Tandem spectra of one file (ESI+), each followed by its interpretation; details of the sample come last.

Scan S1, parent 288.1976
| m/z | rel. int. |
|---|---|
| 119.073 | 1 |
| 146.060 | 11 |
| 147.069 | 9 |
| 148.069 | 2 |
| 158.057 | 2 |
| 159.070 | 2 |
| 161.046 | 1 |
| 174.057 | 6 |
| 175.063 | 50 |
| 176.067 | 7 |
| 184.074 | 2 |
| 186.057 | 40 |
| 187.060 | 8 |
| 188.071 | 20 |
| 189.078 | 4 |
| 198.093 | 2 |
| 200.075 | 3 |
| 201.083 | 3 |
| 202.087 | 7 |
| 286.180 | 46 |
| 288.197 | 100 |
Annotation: Probably not a sample metabolite as such: calcium adduct ion, CaC17H30N+. It comes off at 436 s.

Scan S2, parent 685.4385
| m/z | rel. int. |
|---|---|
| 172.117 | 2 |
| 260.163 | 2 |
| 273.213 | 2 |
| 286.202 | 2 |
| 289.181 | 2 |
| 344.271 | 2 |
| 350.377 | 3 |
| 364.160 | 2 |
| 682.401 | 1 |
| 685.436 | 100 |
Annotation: The ion is C42H63NaO4P+. Another ion of the same compound would help confirm this. It comes off at 436 s.

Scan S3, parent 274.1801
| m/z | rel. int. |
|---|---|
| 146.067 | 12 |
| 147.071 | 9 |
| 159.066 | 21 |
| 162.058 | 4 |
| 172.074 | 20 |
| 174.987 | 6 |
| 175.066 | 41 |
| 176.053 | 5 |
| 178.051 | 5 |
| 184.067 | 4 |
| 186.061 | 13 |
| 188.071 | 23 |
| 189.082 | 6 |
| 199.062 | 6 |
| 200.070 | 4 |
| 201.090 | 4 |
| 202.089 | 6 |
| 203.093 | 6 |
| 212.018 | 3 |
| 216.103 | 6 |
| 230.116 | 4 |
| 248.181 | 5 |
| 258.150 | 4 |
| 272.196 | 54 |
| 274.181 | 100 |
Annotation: Ion formula probably C17H24NO2+. A better scan would help confirm this. It comes off at 437 s.

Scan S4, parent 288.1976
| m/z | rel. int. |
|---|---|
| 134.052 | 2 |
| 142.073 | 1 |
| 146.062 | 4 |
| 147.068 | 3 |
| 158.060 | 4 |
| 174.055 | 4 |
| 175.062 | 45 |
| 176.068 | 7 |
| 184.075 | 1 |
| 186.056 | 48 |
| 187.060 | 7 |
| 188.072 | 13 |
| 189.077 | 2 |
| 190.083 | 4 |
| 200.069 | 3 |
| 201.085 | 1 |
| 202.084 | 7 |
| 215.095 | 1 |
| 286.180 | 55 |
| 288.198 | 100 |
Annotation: Probably not a sample metabolite as such: calcium adduct ion, CaC17H30N+. It comes off at 438 s.

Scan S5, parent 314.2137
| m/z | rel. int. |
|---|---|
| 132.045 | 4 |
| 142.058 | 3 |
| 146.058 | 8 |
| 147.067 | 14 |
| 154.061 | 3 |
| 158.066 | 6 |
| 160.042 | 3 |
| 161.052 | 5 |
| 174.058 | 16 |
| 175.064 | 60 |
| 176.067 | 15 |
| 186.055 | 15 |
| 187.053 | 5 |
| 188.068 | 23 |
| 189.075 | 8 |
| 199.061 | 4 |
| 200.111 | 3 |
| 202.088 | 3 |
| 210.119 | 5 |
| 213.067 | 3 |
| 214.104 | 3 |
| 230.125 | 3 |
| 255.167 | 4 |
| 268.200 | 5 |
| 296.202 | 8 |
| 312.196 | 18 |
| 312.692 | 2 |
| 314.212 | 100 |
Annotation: Likely metal adduct ion. It comes off at 438 s.

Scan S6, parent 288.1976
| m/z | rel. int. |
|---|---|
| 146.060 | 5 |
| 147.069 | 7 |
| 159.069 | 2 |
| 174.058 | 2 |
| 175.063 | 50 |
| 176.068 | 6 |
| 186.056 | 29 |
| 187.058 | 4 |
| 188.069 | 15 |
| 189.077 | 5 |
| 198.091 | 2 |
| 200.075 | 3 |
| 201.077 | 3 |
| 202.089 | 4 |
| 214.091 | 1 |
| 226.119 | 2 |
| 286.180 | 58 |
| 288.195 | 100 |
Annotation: Probably not a sample metabolite as such: calcium adduct ion, CaC17H30N+. It comes off at 440 s.

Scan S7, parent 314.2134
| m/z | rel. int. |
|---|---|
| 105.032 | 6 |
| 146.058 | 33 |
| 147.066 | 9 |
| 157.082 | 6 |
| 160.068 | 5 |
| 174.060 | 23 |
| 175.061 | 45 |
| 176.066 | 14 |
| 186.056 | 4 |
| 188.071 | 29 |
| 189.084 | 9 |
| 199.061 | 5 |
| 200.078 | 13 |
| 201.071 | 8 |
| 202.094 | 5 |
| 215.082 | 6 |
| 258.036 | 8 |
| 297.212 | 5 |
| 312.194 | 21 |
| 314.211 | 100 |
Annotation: Likely metal adduct ion. It comes off at 441 s.

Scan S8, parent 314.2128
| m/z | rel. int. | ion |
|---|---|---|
| 90.977 | 6 |  |
| 103.056 | 6 | C8H7+ |
| 132.045 | 8 | C8H6NO+ |
| 146.058 | 7 | C9H8NO+ |
| 147.069 | 29 |  |
| 148.076 | 8 | C9H10NO+ |
| 162.049 | 6 |  |
| 172.080 | 11 |  |
| 174.054 | 11 | C10H8NO2+ |
| 175.062 | 39 |  |
| 176.061 | 11 |  |
| 186.051 | 6 |  |
| 187.061 | 15 |  |
| 188.068 | 17 | C11H10NO2+ |
| 189.081 | 11 |  |
| 199.061 | 12 |  |
| 200.067 | 8 |  |
| 202.081 | 6 |  |
| 238.151 | 8 |  |
| 244.139 | 7 |  |
| 267.740 | 8 |  |
| 269.202 | 5 |  |
| 312.222 | 5 |  |
| 314.211 | 100 | C20H28NO2+ precursor |
Annotation: Ion formula probably C20H28NO2+. It comes off at 443 s.
Chance of each structure for C20H27NO2 [M+H]+: 1-hydroxy-2-[(Z)-undec-4-enyl]quinolin-4-one, CCCCCCC=CCCCc1cc(=O)c2ccccc2n1O: 0.24 | not listed: 0.76

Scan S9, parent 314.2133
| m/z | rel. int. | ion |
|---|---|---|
| 141.929 | 4 |  |
| 146.058 | 14 |  |
| 147.070 | 3 |  |
| 158.058 | 6 | C10H8NO+ |
| 160.084 | 4 |  |
| 162.050 | 7 |  |
| 172.075 | 5 | C11H10NO+ |
| 174.055 | 7 | C10H8NO2+ |
| 175.062 | 56 |  |
| 176.069 | 9 | C10H10NO2+ |
| 184.889 | 3 |  |
| 185.075 | 6 |  |
| 186.057 | 19 |  |
| 188.071 | 28 | C11H10NO2+ |
| 189.072 | 14 |  |
| 190.082 | 4 |  |
| 199.061 | 7 |  |
| 212.068 | 4 |  |
| 214.083 | 3 |  |
| 215.082 | 6 |  |
| 217.106 | 6 |  |
| 228.109 | 3 |  |
| 245.117 | 5 |  |
| 302.844 | 6 |  |
| 312.189 | 19 |  |
| 312.357 | 3 |  |
| 314.212 | 100 | C20H28NO2+ precursor |
Annotation: Ion C20H28NO2+, likely [M+H]+ of C20H27NO2; structure open. It comes off at 449 s.
Chance of each structure for C20H27NO2 [M+H]+: CCCCCCCCC=CCc1[nH]c2ccccc2c(=O)c1O (in silico): 0.15 | 1-hydroxy-2-[(Z)-undec-4-enyl]quinolin-4-one, CCCCCCC=CCCCc1cc(=O)c2ccccc2n1O: 0.04 | not listed: 0.81

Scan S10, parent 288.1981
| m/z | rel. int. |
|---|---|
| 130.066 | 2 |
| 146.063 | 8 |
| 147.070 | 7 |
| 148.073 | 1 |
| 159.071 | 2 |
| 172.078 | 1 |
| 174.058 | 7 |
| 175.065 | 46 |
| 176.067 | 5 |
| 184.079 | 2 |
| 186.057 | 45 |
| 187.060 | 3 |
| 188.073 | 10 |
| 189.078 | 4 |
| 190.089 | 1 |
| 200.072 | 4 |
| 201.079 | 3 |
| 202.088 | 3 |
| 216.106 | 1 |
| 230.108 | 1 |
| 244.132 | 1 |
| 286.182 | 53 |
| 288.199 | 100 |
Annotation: Probably not a sample metabolite as such: calcium adduct ion, CaC17H30N+. It comes off at 451 s.

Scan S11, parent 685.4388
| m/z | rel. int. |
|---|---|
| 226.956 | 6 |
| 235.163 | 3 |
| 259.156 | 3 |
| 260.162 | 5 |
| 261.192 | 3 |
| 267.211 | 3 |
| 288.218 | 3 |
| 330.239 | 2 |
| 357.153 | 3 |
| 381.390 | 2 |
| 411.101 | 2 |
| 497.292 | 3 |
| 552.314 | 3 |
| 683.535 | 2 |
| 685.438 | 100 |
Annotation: Ion formula probably C42H63NaO4P+. Another ion of the same compound would help confirm this. It comes off at 451 s.

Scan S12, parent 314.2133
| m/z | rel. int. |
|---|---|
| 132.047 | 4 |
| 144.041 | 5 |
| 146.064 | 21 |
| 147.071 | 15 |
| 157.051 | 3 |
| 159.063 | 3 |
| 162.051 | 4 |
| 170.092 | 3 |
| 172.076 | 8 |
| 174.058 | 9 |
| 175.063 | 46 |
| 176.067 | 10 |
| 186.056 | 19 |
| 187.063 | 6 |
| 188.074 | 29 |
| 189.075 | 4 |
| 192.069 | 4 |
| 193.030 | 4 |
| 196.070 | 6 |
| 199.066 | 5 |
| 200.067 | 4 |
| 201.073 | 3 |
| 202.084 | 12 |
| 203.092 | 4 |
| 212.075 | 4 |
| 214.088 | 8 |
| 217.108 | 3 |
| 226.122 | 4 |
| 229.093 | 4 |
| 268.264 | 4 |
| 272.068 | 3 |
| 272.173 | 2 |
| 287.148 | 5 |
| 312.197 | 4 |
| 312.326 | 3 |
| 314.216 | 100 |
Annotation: Likely metal adduct ion. It comes off at 451 s.

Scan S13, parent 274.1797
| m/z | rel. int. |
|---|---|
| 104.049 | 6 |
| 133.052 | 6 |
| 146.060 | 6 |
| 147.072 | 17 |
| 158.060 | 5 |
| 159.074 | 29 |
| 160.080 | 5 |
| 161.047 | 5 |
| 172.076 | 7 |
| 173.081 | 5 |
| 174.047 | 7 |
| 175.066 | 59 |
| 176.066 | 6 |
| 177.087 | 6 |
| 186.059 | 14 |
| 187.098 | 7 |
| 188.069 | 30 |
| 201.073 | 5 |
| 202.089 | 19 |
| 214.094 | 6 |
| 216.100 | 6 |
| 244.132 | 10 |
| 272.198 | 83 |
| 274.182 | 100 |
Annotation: Ion formula probably C17H24NO2+. A better scan would help confirm this. Much of the strong signal is not assigned to this ion. It comes off at 451 s.

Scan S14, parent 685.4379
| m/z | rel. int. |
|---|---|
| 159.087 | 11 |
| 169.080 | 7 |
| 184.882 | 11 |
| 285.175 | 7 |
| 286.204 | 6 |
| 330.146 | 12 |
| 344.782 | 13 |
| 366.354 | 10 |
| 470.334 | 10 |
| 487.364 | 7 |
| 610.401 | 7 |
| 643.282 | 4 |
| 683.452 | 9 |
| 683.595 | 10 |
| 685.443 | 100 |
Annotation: Ion formula probably C42H63NaO4P+. Another ion of the same compound would help confirm this. It comes off at 453 s.

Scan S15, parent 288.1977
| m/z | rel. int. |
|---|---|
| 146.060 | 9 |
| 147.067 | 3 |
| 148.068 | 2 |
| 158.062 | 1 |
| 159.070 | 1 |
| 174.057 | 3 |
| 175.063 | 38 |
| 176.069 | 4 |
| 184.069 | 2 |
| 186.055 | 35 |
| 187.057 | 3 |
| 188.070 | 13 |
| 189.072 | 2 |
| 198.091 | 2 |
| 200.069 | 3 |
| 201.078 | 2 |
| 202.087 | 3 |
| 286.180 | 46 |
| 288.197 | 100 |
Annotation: Probably not a sample metabolite as such: calcium adduct ion, CaC17H30N+. It comes off at 457 s.

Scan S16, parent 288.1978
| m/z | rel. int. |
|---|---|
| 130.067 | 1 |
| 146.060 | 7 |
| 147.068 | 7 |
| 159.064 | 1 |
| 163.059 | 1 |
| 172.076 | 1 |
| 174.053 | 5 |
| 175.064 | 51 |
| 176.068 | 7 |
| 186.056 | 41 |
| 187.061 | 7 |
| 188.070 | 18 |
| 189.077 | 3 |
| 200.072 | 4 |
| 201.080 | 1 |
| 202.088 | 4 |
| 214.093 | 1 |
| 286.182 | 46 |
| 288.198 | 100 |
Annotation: Probably not a sample metabolite as such: calcium adduct ion, CaC17H30N+. It comes off at 459 s.

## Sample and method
Source: Pseudomonas aeruginosa
Mass spectrometer: microTOF LC
Sample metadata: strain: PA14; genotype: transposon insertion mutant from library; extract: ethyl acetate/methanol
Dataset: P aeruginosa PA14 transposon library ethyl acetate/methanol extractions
